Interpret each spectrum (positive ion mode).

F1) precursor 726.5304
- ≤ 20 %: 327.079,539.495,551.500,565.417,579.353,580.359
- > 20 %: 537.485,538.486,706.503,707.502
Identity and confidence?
Ion formula probably C37H77NO10P+. A better scan would help confirm this. tR 10.9 min.
Assigned peaks: 551.500 C35H67O4+; 537.485 C34H65O4+

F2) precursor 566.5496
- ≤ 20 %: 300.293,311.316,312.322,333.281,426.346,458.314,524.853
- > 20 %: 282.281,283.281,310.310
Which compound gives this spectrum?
Ion formula C36H72NO3+; adduct and structure open. A better scan would help confirm this. tR 10.9 min.

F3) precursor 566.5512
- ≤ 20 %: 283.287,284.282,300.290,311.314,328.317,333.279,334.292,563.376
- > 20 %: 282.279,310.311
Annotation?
Ion formula C36H72NO3+; adduct and structure open. A better scan would help confirm this. tR 11.0 min.
Assigned peaks: 310.311 C20H40NO+; 300.290 C18H38NO2+; 282.279 C18H36NO+

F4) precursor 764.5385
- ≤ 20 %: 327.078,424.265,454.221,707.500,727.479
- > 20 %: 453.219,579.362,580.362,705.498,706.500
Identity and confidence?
Ion formula probably C40H79NO10P+. A better scan would help confirm this. tR 11.1 min.

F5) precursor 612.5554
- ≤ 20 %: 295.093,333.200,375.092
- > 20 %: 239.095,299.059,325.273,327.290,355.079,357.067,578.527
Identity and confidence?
Ion formula probably C37H74NO5+. tR 11.1 min.

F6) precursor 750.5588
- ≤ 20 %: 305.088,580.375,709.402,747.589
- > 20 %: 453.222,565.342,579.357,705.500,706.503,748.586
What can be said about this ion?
Precursor loses C2H7N to 705.500. tR 11.2 min.

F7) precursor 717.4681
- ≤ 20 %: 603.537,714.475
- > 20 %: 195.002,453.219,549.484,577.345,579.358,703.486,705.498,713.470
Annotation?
Ion formula probably C36H71NaO10P+. tR 11.2 min.

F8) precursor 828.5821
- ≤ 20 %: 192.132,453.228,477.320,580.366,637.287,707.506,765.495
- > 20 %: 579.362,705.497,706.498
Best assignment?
Likely siloxane background ion. A better scan would help confirm this. tR 11.4 min.

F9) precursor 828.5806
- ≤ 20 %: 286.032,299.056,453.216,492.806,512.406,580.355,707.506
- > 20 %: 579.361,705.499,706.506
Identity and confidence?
Likely siloxane background ion. A better scan would help confirm this. tR 11.4 min.

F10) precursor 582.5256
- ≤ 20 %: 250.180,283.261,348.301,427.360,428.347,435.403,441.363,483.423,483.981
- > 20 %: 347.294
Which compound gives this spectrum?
Ranked ion formulas (unconfirmed): C39H68NO2+ 0.20. tR 11.5 min.

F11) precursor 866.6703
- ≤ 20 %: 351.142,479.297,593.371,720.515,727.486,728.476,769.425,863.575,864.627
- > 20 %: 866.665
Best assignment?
Ion formula probably C48H93NNaO10+. Another ion of the same compound would help confirm this. tR 11.5 min.

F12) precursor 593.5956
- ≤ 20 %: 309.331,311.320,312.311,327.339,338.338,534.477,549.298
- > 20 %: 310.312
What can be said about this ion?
Ion formula C38H77N2O2+; adduct and structure open. A better scan would help confirm this. tR 11.5 min.

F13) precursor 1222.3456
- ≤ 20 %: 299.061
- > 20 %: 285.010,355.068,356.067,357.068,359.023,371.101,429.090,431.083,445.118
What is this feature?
Likely siloxane background ion. tR 11.6 min.

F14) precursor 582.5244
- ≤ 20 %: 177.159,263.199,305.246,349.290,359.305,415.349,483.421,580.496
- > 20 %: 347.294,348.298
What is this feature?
Ranked ion formulas (unconfirmed): C39H68NO2+ 0.28. tR 11.7 min.

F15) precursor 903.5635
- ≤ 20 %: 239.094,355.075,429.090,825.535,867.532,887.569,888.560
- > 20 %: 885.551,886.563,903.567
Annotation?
Ion formula C55H75N4O7+; adduct and structure open. A better scan would help confirm this. tR 11.7 min.
Assigned peaks: 903.567 C55H75N4O7+ precursor; 886.563 C55H74N4O6+•; 885.551 C55H73N4O6+ (loss of H2O); 239.094 C15H13NO2+•

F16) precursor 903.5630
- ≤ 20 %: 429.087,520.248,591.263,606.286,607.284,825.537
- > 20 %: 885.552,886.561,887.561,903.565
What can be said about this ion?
Ion formula C55H75N4O7+; adduct and structure open. A better scan would help confirm this. tR 11.7 min.
Assigned peaks: 886.561 C55H74N4O6+•; 885.552 C55H73N4O6+ (loss of H2O); 825.537 C51H73N2O7+ (loss of C4H2N2); 606.286 C38H40NO6+; 591.263 C37H37NO6+•; 520.248 C34H34NO4+

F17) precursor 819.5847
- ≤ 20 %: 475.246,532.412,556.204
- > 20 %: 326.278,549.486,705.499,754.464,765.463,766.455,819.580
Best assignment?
Ion formula probably C43H84N2O10P+. Another ion of the same compound would help confirm this. tR 11.8 min.

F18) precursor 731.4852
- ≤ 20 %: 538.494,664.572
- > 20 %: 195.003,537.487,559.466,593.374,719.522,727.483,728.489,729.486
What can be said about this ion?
Ion formula probably C39H72O10P+. Some main peaks are unassigned, so the spectrum may be mixed. tR 11.9 min.

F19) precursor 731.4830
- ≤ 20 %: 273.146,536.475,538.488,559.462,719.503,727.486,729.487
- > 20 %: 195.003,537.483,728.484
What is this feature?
Ion C37H73NaO10P+, likely [M+Na]+ of C37H73O10P; structure open. Likely class: Glycerophospholipids. tR 11.9 min.
Assigned peaks: 537.483 C32H66NaO4+; 195.003 C3H9NaO6P+

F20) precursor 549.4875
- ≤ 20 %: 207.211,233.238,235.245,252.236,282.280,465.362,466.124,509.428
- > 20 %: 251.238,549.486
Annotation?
Ion formula probably C35H65O4+. tR 12.1 min.

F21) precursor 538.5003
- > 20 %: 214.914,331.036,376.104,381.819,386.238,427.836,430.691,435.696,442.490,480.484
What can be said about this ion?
Likely inorganic or metal-containing ion. tR 12.3 min.

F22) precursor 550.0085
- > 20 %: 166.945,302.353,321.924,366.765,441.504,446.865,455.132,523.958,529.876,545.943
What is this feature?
Likely inorganic or metal-containing ion. tR 12.6 min.

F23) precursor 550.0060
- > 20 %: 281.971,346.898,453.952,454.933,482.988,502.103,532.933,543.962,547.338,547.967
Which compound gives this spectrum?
Likely inorganic or metal-containing ion. tR 13.1 min.

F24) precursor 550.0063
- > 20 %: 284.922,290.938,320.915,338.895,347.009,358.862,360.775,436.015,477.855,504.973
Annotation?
Likely inorganic or metal-containing ion. tR 13.4 min.

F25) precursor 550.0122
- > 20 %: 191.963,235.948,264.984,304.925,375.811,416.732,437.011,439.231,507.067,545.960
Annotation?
Likely inorganic or metal-containing ion. tR 13.4 min.

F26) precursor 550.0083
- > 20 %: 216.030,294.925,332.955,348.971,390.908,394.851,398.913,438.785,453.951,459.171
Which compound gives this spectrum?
Likely inorganic or metal-containing ion. tR 13.5 min.

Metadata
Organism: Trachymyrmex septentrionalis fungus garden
Instrument: maXis
Material: fungus garden
Extract: dichloromethane/methanol
Method: C18 reversed phase, ESI, maXis Q-TOF
Dataset: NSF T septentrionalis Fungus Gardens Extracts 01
